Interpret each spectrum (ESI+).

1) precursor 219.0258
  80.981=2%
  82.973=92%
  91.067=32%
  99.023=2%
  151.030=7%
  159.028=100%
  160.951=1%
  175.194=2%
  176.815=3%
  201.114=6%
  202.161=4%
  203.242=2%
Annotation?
Reads as inorganic or metal-containing ion. This scan alone may not settle the call. RT 1.9 min.

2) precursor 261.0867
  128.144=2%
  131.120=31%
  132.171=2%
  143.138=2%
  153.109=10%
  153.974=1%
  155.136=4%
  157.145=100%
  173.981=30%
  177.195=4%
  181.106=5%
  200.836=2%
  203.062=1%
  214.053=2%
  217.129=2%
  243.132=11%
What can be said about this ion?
Ion formula C8H18N2NaO4S+; adduct and structure open. This scan alone may not settle the call. Much of the strong signal is not assigned to this ion. RT 1.9 min.

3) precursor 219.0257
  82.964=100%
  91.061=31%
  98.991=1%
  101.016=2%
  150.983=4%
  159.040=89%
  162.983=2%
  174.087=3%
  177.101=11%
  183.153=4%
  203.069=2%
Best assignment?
Reads as inorganic or metal-containing ion. This scan alone may not settle the call. RT 1.9 min.

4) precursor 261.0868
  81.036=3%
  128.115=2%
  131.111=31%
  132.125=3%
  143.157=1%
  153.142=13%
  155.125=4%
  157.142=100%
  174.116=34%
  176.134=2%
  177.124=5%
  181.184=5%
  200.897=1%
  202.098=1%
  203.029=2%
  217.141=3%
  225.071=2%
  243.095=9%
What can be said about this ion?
Ion formula C8H18N2NaO4S+; adduct and structure open. This scan alone may not settle the call. Much of the strong signal is not assigned to this ion. RT 1.9 min.

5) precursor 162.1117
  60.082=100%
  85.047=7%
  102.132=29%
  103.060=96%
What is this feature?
Ion formula probably C7H16NO3+. This scan alone may not settle the call. Much of the strong signal is not assigned to this ion. RT 1.9 min.

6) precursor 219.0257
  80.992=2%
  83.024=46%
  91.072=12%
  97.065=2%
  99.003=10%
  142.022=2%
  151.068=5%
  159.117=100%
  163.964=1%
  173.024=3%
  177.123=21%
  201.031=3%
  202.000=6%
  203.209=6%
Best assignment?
Reads as inorganic or metal-containing ion. This scan alone may not settle the call. RT 1.9 min.

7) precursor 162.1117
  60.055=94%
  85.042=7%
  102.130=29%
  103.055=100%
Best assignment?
Ion formula probably C7H16NO3+. This scan alone may not settle the call. Much of the strong signal is not assigned to this ion. RT 1.9 min.

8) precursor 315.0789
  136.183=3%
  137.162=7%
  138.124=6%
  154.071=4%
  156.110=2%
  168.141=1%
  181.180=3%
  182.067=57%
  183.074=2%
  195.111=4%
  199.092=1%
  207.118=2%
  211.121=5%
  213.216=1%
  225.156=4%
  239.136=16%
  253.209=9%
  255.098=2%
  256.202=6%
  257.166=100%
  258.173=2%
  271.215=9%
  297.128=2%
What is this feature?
Ion formula probably C10H16N2NaO8+. This scan alone may not settle the call. Much of the strong signal is not assigned to this ion. RT 1.9 min.

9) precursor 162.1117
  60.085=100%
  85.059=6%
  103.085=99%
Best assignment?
Ion formula probably C7H16NO3+. This scan alone may not settle the call. Much of the strong signal is not assigned to this ion. RT 1.9 min.

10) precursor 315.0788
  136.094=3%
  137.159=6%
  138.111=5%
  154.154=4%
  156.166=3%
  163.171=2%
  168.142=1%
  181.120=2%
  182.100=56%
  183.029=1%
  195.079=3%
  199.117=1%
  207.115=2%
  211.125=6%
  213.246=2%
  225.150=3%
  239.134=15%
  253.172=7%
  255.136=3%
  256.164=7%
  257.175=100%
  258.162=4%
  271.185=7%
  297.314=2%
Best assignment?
Ion formula probably C10H16N2NaO8+. This scan alone may not settle the call. Much of the strong signal is not assigned to this ion. RT 1.9 min.

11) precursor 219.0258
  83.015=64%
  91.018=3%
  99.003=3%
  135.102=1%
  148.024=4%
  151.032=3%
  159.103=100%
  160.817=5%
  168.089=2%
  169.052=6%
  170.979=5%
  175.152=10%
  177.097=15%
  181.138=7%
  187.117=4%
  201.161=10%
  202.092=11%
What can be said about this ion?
Reads as inorganic or metal-containing ion. This scan alone may not settle the call. RT 1.9 min.

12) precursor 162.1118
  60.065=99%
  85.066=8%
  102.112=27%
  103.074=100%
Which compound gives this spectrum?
Ion formula probably C7H16NO3+. This scan alone may not settle the call. RT 1.9 min.

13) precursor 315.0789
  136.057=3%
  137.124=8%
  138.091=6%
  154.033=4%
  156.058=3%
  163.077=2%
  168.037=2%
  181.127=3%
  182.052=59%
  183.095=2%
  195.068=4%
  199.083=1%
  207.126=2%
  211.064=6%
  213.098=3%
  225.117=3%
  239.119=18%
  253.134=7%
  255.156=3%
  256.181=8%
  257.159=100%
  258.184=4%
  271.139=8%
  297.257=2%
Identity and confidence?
Ion formula C10H16N2NaO8+; adduct and structure open. This scan alone may not settle the call. Much of the strong signal is not assigned to this ion. RT 1.9 min.

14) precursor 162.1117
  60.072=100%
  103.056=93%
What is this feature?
Ion formula probably C7H16NO3+. This scan alone may not settle the call. Much of the strong signal is not assigned to this ion. RT 1.9 min.

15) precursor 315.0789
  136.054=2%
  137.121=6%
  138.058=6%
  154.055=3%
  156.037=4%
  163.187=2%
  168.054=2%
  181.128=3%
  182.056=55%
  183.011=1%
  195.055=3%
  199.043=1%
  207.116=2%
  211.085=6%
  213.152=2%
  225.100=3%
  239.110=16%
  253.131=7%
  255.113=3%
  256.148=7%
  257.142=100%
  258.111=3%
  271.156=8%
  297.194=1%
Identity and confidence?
Ion formula C10H16N2NaO8+; adduct and structure open. This scan alone may not settle the call. Much of the strong signal is not assigned to this ion. RT 1.9 min.

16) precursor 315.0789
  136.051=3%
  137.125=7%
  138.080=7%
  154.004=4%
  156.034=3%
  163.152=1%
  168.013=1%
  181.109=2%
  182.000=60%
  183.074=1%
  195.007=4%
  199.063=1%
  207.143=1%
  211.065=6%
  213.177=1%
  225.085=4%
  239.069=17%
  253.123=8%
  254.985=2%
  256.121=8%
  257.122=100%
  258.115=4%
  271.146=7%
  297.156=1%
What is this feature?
Ion formula probably C10H16N2NaO8+. This scan alone may not settle the call. Much of the strong signal is not assigned to this ion. RT 2.0 min.

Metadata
Organism: Homo sapiens
Instrument: LTQ Orbitrap Velos (Thermo Scientific)
Study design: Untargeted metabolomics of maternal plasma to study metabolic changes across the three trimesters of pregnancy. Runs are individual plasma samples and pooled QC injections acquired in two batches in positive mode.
Material: maternal plasma
Project: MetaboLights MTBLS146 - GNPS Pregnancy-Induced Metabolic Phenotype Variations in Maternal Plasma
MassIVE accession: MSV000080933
